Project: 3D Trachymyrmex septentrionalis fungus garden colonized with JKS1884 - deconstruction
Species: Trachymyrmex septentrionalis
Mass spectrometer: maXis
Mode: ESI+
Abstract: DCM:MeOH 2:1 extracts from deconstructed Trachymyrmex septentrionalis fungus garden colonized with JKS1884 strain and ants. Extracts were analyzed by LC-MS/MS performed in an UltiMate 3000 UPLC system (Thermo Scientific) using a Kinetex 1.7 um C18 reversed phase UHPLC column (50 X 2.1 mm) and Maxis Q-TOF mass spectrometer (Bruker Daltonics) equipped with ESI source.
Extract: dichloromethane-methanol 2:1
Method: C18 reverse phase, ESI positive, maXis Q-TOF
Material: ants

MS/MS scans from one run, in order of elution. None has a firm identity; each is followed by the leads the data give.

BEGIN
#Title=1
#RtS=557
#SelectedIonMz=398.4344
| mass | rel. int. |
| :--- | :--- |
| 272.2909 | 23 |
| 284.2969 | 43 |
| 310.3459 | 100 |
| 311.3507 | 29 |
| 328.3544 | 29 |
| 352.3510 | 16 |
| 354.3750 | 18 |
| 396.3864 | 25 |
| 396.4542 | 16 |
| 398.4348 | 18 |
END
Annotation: Ion formula probably C26H56NO+.

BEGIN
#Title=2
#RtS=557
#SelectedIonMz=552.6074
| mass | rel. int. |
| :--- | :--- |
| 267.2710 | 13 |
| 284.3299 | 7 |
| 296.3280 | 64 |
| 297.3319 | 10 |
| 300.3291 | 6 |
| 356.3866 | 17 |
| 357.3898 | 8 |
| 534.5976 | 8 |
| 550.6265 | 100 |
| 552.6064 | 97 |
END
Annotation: Ion formula probably C37H78NO+. Some main peaks are unassigned, so the spectrum may be mixed.

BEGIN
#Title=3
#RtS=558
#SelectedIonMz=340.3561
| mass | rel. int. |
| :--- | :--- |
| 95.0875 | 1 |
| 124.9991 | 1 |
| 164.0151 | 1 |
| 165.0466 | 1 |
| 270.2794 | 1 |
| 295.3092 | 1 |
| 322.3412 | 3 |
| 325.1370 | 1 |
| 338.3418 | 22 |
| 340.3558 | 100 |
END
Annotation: Tentative formulas, best first: C22H46NO+ (35% of fragment height). Top candidate: [M+H]+ of C22H45NO.

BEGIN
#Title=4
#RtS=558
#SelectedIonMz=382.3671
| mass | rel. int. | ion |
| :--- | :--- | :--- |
| 267.2679 | 50 | C18H35O+ |
| 282.3147 | 100 | C19H40N+ |
| 283.3150 | 18 |  |
| 296.2946 | 22 | C19H38NO+ |
| 296.3317 | 25 | C20H42N+ |
| 326.3428 | 30 | C21H44NO+ |
| 340.3582 | 26 | C22H46NO+ |
| 380.3884 | 16 |  |
| 380.4237 | 37 |  |
| 382.3681 | 13 | C24H48NO2+ precursor |
END
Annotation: Ion formula probably C24H48NO2+. Confidence 0.90.

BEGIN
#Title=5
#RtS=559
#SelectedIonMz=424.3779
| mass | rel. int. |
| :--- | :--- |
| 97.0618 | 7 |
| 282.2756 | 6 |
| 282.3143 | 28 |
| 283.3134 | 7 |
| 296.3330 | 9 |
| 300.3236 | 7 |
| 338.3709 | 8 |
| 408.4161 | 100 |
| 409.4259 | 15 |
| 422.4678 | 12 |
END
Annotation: Ion formula probably C26H50NO3+. Some main peaks are unassigned, so the spectrum may be mixed.

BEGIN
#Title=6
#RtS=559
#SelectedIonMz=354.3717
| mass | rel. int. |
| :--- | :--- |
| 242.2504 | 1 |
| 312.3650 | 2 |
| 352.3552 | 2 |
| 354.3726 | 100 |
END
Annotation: Composition C23H48NO+; not identified further. This scan alone may not settle the call.

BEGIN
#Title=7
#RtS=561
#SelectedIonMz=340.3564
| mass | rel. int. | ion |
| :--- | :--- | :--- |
| 95.0856 | 1 | C7H11+ |
| 113.0838 | 1 |  |
| 182.1858 | 1 |  |
| 214.2130 | 1 |  |
| 266.2861 | 2 | C18H36N+ |
| 308.3348 | 1 |  |
| 322.3469 | 11 | C22H44N+ |
| 323.3508 | 3 |  |
| 338.3393 | 5 |  |
| 340.3565 | 100 | C22H46NO+ precursor |
END
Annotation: C22H46NO+; most likely C22H45NO as [M+H]+. No structure assigned. Confidence 0.86.
Chance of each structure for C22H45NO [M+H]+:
3-[[(Z)-nonadec-10-enyl]amino]propan-1-ol, CCCCCCCCC=CCCCCCCCCCNCCCO, p=0.13
2-[[(Z)-icos-11-enyl]amino]ethanol, CCCCCCCCC=CCCCCCCCCCCNCCO, p=0.11
CCCCCCCCC=CCCCCCCCCCNCC(C)O (in silico), p=0.10
not listed, p=0.66

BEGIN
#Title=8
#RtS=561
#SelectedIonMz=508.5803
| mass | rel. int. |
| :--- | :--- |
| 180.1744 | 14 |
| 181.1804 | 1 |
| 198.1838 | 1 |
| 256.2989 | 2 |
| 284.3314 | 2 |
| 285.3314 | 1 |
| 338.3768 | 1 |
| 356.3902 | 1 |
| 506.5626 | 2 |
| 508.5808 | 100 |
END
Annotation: Tentative formulas, best first: C35H74N+ (33% of fragment height).

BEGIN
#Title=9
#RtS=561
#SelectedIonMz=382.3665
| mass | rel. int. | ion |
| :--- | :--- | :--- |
| 267.2650 | 18 |  |
| 282.3146 | 76 | C19H40N+ |
| 283.3217 | 29 |  |
| 284.3290 | 17 |  |
| 300.3273 | 16 | C19H42NO+ |
| 323.3305 | 17 | C22H43O+ |
| 340.3568 | 100 | C22H46NO+ |
| 341.3610 | 27 |  |
| 380.3846 | 37 |  |
| 380.4228 | 34 |  |
END
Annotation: Composition C24H48NO2+; not identified further. This scan alone may not settle the call. Confidence 0.97.

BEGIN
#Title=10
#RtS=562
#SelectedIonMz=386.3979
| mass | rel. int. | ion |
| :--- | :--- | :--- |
| 282.3157 | 98 | C19H40N+ |
| 283.3159 | 16 |  |
| 284.3304 | 85 | C19H42N+ |
| 285.3349 | 21 |  |
| 300.3246 | 100 |  |
| 301.3293 | 17 |  |
| 338.3720 | 6 |  |
| 368.3904 | 19 | C24H50NO+ |
| 369.3952 | 4 |  |
| 386.3981 | 5 | C24H52NO2+ precursor |
END
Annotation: Ion formula probably C24H52NO2+. This ion alone may not settle the call. Confidence 0.73.

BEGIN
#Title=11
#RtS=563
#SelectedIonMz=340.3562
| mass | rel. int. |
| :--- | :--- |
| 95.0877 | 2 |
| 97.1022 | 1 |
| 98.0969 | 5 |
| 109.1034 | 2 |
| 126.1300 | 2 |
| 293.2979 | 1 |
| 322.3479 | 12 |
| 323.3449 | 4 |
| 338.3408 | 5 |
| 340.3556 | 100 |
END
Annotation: Tentative formulas, best first: C22H46NO+ (32% of fragment height). Top candidate: [M+H]+ of C22H45NO. Assuming C22H46NO+: fragment formulas: 322.3479 C22H44N+, 98.0969 C6H12N+, 97.1022 C7H13+. Precursor loses H2O to 322.3479.

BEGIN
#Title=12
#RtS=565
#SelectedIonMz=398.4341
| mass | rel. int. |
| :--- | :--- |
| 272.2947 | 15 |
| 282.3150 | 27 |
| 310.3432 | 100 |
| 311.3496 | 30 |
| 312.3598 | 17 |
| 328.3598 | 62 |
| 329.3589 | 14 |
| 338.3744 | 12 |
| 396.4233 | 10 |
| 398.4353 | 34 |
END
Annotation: Ion formula probably C26H56NO+. This scan alone may not settle the call.

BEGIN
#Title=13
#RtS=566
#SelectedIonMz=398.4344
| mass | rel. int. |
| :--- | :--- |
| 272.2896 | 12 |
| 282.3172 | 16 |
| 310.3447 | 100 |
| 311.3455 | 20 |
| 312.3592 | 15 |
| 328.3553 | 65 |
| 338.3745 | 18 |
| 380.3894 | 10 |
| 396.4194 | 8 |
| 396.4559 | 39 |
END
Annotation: Ion formula probably C26H56NO+. This scan alone may not settle the call.

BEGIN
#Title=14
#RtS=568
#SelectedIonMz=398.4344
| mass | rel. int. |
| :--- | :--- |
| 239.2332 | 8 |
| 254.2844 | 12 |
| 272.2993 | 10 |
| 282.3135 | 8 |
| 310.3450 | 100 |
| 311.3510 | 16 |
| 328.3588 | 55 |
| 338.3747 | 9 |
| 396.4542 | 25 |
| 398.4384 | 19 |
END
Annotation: Ion formula probably C26H56NO+. This scan alone may not settle the call.

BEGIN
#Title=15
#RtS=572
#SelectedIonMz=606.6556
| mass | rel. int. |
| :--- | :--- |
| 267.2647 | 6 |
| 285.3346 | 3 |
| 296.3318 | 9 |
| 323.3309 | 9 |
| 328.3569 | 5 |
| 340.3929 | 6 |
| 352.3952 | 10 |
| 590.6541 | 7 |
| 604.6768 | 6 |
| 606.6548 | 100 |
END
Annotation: Tentative formulas, best first: C41H84NO+ (38% of fragment height).

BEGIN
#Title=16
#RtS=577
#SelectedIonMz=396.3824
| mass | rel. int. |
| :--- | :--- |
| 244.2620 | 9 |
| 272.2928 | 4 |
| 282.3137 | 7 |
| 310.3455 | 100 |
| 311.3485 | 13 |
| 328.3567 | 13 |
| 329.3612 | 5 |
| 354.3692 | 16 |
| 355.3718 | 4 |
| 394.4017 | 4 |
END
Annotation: Ion formula probably C25H50NO2+. This scan alone may not settle the call.

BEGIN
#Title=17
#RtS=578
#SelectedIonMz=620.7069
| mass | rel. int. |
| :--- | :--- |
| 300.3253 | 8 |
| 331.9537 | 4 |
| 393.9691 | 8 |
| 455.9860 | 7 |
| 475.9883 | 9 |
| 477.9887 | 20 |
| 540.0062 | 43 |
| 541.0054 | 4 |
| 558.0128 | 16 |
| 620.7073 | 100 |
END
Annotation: Reads as inorganic or metal-containing ion. Confidence 0.80.

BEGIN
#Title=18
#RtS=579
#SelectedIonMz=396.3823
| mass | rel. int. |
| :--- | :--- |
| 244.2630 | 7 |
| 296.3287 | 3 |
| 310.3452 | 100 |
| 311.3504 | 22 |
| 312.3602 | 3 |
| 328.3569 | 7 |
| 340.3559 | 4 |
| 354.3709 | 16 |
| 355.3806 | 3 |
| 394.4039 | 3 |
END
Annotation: Ion formula probably C25H50NO2+. This scan alone may not settle the call.

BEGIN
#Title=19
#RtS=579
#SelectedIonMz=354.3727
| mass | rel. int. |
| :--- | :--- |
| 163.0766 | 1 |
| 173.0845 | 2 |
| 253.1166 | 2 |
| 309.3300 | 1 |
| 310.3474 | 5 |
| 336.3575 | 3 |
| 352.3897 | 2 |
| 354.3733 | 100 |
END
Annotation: Ion formula probably C23H48NO+.

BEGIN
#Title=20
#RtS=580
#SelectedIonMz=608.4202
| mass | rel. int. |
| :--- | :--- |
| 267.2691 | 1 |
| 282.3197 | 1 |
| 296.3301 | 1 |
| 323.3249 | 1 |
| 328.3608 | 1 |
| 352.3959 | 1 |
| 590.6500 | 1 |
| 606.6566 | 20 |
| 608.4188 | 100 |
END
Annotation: Ion formula probably C36H60NNaO3P+. This ion alone may not settle the call.

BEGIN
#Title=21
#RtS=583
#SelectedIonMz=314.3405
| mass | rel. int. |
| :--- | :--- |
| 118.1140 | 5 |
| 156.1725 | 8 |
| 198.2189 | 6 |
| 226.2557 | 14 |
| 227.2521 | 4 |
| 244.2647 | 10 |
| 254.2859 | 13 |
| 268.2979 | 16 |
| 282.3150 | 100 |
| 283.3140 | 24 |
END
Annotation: Tentative formulas, best first: C20H44NO+ (32% of fragment height). Precursor loses CH4O to 282.3150.

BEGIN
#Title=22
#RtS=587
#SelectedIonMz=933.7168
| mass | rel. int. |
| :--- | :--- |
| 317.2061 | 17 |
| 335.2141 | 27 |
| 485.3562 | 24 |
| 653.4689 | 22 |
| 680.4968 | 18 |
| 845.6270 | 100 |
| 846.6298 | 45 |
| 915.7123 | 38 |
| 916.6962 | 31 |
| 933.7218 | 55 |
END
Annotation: Precursor loses NH3 to 916.6962, H2O to 915.7123.

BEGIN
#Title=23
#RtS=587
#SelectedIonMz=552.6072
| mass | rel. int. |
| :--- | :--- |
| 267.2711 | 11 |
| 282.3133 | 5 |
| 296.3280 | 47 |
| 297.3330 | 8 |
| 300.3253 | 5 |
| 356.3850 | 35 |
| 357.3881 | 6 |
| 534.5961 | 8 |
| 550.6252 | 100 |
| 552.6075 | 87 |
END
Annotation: Ion formula probably C37H78NO+. Some main peaks are unassigned, so the spectrum may be mixed.

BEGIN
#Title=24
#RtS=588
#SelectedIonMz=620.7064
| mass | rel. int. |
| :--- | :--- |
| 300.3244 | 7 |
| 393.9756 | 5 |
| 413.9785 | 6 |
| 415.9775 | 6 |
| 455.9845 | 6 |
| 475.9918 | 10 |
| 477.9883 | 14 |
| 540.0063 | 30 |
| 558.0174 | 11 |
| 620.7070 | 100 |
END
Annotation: Reads as inorganic or metal-containing ion. Confidence 0.80.

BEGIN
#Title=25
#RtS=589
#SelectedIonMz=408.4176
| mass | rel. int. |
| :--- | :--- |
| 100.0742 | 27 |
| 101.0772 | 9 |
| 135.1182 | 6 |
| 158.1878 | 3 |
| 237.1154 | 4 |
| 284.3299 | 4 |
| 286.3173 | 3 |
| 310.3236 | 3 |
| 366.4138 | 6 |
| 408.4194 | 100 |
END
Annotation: Ion formula probably C27H54NO+. This scan alone may not settle the call.

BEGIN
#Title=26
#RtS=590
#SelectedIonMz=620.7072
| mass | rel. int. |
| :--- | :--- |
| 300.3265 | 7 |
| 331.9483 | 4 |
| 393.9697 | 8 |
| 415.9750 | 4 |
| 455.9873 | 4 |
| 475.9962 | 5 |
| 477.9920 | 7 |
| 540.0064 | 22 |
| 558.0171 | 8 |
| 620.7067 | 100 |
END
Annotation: Reads as inorganic or metal-containing ion. Confidence 0.80.

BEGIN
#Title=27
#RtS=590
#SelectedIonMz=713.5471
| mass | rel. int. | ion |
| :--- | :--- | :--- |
| 98.1072 | 3 |  |
| 319.2218 | 3 |  |
| 433.2431 | 5 |  |
| 433.3076 | 100 | C28H42NaO2+ |
| 434.3080 | 46 |  |
| 435.3095 | 9 |  |
| 552.3304 | 3 |  |
| 573.4858 | 7 |  |
| 695.5305 | 3 |  |
| 713.5479 | 29 | C46H74NaO4+ precursor |
END
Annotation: Ion formula probably C46H74NaO4+. Class: Steroids and steroid derivatives. Confidence 0.63.
Chance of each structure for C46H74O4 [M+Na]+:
CCCCCC=CCC=CCCCCCCCC(=O)OC1CCC2(C)C3CCC4(C)C(C(C)C=CC(C)C(C)C)CCC4C34C=CC2(C1)OO4, p=0.30
Erinarol B, CCCCCC=CCC=CCCCCCCCC(=O)OC1C2=C3CCC(C(C)C=CC(C)C(C)C)C3(C)CCC2C2(C)CCC(O)CC23OC13, p=0.06
CCCCCC=CCC=CCCCCCCCC(=O)OC1CCC2(C)C3CCC4(C)C(CCC4C(C)C=CC(C)C(C)C)C3=CC(=O)C2(O)C1 (in silico), p=0.03
not listed, p=0.61

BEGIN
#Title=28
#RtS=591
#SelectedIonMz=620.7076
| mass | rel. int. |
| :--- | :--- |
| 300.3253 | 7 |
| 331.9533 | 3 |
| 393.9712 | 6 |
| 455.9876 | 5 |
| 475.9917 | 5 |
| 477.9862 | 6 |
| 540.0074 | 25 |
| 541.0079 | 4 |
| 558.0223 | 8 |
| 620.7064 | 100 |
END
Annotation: Reads as inorganic or metal-containing ion. Confidence 0.80.

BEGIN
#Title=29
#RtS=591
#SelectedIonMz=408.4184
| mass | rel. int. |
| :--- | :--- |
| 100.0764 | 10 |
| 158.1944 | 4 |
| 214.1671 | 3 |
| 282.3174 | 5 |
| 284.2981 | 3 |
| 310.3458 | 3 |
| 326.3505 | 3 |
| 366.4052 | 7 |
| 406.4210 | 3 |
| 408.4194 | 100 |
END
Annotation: Ion formula probably C27H54NO+. This scan alone may not settle the call.

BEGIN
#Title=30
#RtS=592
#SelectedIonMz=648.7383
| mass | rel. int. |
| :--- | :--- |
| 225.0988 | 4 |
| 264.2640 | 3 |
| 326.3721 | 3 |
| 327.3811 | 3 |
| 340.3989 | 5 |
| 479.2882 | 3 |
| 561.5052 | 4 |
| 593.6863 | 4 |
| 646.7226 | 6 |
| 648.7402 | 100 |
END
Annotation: Ion formula probably C45H94N+.
